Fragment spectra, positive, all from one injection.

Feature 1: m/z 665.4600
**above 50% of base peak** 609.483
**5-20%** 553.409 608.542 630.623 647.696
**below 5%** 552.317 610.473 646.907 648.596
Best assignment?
Tentative composition C42H64O4P+. The selected precursor is its M+2 isotope peak. tR 60.6 min.

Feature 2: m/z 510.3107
**above 50% of base peak** 510.309 [C33H40N3O2+ (precursor)]
**5-20%** 132.080 [C9H10N+] 248.164 [C15H22NO2+]
**below 5%** 136.039 [C7H6NO2+] 398.185 [C25H24N3O2+ (C8H16 lost)]
Best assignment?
[M+H]+ of C33H39N3O2, probably Cyasorb, CCCCCCCCOc1ccc(-c2nc(-c3ccc(C)cc3C)nc(-c3ccc(C)cc3C)n2)c(O)c1. Class: Phenol ethers. tR 61.4 min.
Chance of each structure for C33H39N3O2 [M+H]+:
- 0.82 Cyasorb, CCCCCCCCOc1ccc(-c2nc(-c3ccc(C)cc3C)nc(-c3ccc(C)cc3C)n2)c(O)c1
- 0.03 CCCCC(CC)COc1ccc(-c2nc(-c3ccc(C)cc3C)nc(-c3ccc(C)cc3C)n2)c(O)c1
- 0.15 not listed

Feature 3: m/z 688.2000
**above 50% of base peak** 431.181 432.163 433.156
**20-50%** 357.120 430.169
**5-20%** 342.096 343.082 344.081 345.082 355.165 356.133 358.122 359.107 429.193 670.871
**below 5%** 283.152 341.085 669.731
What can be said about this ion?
Ranked ion formulas (unconfirmed): C36H34NO13+ (score 0.10, explains 92%). tR 60.7 min.

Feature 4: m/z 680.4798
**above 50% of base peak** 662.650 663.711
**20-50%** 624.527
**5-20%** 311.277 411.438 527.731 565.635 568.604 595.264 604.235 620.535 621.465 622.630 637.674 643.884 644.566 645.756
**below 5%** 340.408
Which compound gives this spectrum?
Tentative composition C42H67NO4P+. This ion alone may not settle the call. Some main peaks are unassigned, so the spectrum may be mixed. tR 60.5 min.

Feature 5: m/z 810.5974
**above 50% of base peak** 146.981 [C2H5NaO4P+] 184.073 627.530
**20-50%** 605.548
**5-20%** 751.521 [C41H77NaO8P+ (C3H9N lost)] 810.597 [C44H86NNaO8P+ (precursor)]
**below 5%** 207.997 265.252 467.252 [C23H41NaO6P+]
What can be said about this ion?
Tentative composition C44H86NNaO8P+. This scan alone may not settle the call. tR 60.3 min.

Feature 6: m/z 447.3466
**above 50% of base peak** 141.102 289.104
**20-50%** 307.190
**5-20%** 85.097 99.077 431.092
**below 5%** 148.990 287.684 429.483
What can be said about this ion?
Tentative composition C28H47O4+. This scan alone may not settle the call. Some main peaks are unassigned, so the spectrum may be mixed. tR 61.4 min.

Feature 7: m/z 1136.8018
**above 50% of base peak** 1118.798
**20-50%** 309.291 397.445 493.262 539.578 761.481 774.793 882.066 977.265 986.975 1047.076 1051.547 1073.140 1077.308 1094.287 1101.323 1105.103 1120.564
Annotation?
Tentative composition C60H114NO18+. tR 61.4 min.

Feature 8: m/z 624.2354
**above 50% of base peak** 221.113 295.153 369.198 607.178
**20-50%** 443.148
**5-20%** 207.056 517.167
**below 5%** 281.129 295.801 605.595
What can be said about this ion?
Reads as siloxane background ion. This scan alone may not settle the call. tR 61.3 min.

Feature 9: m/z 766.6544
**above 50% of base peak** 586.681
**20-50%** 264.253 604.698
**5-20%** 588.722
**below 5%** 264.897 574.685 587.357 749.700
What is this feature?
Ion formula C46H88NO7+; adduct and structure open. This scan alone may not settle the call. Some main peaks are unassigned, so the spectrum may be mixed. tR 61.3 min.

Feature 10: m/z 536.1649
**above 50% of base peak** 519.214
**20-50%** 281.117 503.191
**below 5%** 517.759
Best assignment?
Reads as siloxane background ion. This scan alone may not settle the call. tR 60.9 min.

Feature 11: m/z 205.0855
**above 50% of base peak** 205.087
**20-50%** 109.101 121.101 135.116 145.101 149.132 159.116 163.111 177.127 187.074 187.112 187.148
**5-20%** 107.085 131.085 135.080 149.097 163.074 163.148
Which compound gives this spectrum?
Ion formula C12H13O3+; adduct and structure open. This scan alone may not settle the call. tR 61.0 min.

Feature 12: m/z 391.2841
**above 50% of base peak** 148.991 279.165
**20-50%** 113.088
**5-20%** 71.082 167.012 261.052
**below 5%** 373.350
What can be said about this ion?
Tentative composition C24H39O4+. This scan alone may not settle the call. Some main peaks are unassigned, so the spectrum may be mixed. tR 61.2 min.

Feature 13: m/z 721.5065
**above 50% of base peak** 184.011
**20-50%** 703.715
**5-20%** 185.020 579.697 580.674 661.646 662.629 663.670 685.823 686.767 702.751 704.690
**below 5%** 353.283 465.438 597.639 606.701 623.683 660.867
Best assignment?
Tentative composition C40H75NaO7P+. This ion alone may not settle the call. tR 60.4 min.

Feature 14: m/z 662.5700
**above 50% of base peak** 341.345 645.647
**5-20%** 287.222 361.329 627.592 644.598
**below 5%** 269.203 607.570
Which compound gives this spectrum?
Tentative composition C41H76NO5+. This scan alone may not settle the call. tR 61.6 min.

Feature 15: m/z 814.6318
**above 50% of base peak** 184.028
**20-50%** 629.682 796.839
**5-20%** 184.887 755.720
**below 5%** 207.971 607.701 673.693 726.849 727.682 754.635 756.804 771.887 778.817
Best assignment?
Ion C46H89NO8P+, likely [M+H]+ of C46H88NO8P; structure open. This scan alone may not settle the call. tR 60.7 min.

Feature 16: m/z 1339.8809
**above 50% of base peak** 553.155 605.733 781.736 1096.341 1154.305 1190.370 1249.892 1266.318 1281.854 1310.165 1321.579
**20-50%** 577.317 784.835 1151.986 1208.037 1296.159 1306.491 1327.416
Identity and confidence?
Tentative composition C68H127N2O23+. This ion alone may not settle the call. Some main peaks are unassigned, so the spectrum may be mixed. tR 60.5 min.

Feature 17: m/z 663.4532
**above 50% of base peak** 495.264 [C30H40O4P+ (C12H24 lost)] 551.327 [C34H48O4P+ (C8H16 lost)]
**20-50%** 607.389 [C38H56O4P+ (C4H8 lost)]
**5-20%** 439.202 [C26H32O4P+]
**below 5%** 663.452 [C42H64O4P+ (precursor)]
What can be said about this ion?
Likely Tris(2,4-di-tert-butylphenyl)phosphate, CC(C)(C)c1ccc(OP(=O)(Oc2ccc(C(C)(C)C)cc2C(C)(C)C)Oc2ccc(C(C)(C)C)cc2C(C)(C)C)c(C(C)(C)C)c1 or a close isomer (C42H63O4P, [M+H]+). Class: Organic phosphoric acids and derivatives. tR 60.4 min.
Chance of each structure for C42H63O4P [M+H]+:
- 0.40 Tris(2,4-di-tert-butylphenyl)phosphate, CC(C)(C)c1ccc(OP(=O)(Oc2ccc(C(C)(C)C)cc2C(C)(C)C)Oc2ccc(C(C)(C)C)cc2C(C)(C)C)c(C(C)(C)C)c1
- 0.04 tris(3,5-ditert-butylphenyl) phosphate, CC(C)(C)c1cc(OP(=O)(Oc2cc(C(C)(C)C)cc(C(C)(C)C)c2)Oc2cc(C(C)(C)C)cc(C(C)(C)C)c2)cc(C(C)(C)C)c1
- 0.56 not listed

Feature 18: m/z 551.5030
**above 50% of base peak** 551.502 [C35H67O4+ (precursor)]
**20-50%** 95.085 [C7H11+] 109.101 [C8H13+] 239.236 [C16H31O+]
**5-20%** 97.101 [C7H13+] 111.117 [C8H15+] 123.117 [C9H15+] 137.132 [C10H17+] 439.202 495.264
**below 5%** 99.117 125.132 [C9H17+] 139.147 151.148 [C11H19+] 165.163 [C12H21+] 179.179 221.226 [C16H29+] 383.140
Annotation?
Ion formula C35H67O4+; adduct and structure open. Class: Glycerolipids. tR 60.8 min.

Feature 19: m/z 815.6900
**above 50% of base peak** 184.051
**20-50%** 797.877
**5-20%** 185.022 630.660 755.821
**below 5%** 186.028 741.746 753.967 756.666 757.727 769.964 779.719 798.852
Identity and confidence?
Tentative composition C47H94N2O6P+. The selected precursor is its M+2 isotope peak. tR 61.7 min.

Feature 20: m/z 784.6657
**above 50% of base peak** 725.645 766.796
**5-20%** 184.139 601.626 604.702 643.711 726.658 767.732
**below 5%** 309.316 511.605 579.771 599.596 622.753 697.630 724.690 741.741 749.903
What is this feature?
Ion formula C46H90NO8+; adduct and structure open. This scan alone may not settle the call. tR 61.2 min.

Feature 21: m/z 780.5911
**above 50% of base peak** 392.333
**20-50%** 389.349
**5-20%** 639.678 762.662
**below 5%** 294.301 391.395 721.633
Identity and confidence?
Tentative composition C45H83NO7P+. Class: Glycerophospholipids. tR 60.3 min.

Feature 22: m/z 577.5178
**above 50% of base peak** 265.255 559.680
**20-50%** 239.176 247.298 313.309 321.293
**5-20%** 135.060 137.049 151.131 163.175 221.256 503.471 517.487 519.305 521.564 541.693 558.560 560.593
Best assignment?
Tentative composition C37H69O4+. tR 61.1 min.

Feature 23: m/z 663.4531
**above 50% of base peak** 495.264 [C30H40O4P+ (C12H24 lost)] 551.327 [C34H48O4P+ (C8H16 lost)]
**20-50%** 607.389 [C38H56O4P+ (C4H8 lost)]
**5-20%** 439.202 [C26H32O4P+] 663.451 [C42H64O4P+ (precursor)]
What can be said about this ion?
Likely Tris(2,4-di-tert-butylphenyl)phosphate, CC(C)(C)c1ccc(OP(=O)(Oc2ccc(C(C)(C)C)cc2C(C)(C)C)Oc2ccc(C(C)(C)C)cc2C(C)(C)C)c(C(C)(C)C)c1 or a close isomer (C42H63O4P, [M+H]+). Class: Organic phosphoric acids and derivatives. tR 61.5 min.
Chance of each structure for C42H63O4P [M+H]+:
- 0.40 Tris(2,4-di-tert-butylphenyl)phosphate, CC(C)(C)c1ccc(OP(=O)(Oc2ccc(C(C)(C)C)cc2C(C)(C)C)Oc2ccc(C(C)(C)C)cc2C(C)(C)C)c(C(C)(C)C)c1
- 0.04 tris(3,5-ditert-butylphenyl) phosphate, CC(C)(C)c1cc(OP(=O)(Oc2cc(C(C)(C)C)cc(C(C)(C)C)c2)Oc2cc(C(C)(C)C)cc(C(C)(C)C)c2)cc(C(C)(C)C)c1
- 0.56 not listed

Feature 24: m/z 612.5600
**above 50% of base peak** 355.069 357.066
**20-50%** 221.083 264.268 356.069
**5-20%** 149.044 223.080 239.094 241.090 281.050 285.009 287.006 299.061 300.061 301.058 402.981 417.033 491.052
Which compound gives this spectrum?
Tentative composition C37H74NO5+. This scan alone may not settle the call. Some main peaks are unassigned, so the spectrum may be mixed. tR 61.1 min.

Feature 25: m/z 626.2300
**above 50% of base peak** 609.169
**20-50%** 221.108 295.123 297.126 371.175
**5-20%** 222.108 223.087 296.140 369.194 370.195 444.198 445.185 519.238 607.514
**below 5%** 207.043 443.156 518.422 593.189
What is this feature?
Reads as siloxane background ion. This scan alone may not settle the call. tR 61.4 min.

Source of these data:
Sample origin: Homo sapiens
Instrument: LTQ Orbitrap Velos
Preparation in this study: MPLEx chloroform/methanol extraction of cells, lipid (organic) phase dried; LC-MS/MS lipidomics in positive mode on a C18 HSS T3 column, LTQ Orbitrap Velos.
Sample: material: primary lung fibroblasts; treatment: icMERS-CoV infection; method: lipidomics LC-MS/MS, HSST3 column, positive mode; time: 36 h
Study: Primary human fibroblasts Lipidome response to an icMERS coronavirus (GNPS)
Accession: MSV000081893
